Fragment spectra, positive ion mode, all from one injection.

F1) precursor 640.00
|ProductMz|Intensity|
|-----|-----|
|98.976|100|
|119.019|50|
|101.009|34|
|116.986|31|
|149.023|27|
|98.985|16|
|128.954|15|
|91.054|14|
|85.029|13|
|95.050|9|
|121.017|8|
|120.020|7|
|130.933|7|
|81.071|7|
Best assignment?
Reads as inorganic or metal-containing ion. This scan alone may not settle the call. It comes off at 287 s.

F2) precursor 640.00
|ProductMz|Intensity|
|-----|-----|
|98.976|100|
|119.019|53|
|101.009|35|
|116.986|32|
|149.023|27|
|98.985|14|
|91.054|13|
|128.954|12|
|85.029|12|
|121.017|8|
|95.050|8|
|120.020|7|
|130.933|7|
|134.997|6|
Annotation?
Reads as inorganic or metal-containing ion. This scan alone may not settle the call. It comes off at 287 s.

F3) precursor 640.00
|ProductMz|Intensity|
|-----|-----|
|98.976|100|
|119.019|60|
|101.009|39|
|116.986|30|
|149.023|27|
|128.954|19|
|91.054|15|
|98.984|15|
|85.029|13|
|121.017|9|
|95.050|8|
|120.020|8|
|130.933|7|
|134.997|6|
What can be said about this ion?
Reads as inorganic or metal-containing ion. This scan alone may not settle the call. It comes off at 287 s.

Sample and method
Source: Ovis aries
Mass spectrometer: SYNAPT G2 HDMS (Waters)
Study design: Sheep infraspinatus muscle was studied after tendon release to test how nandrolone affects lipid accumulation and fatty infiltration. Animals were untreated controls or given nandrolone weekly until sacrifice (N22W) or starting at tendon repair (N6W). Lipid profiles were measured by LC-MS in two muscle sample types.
Material: infraspinatus muscle
Method: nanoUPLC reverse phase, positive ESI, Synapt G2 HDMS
Treatment: untreated control
Dataset: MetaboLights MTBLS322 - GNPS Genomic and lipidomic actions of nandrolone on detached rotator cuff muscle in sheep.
Keywords: Ovis aries
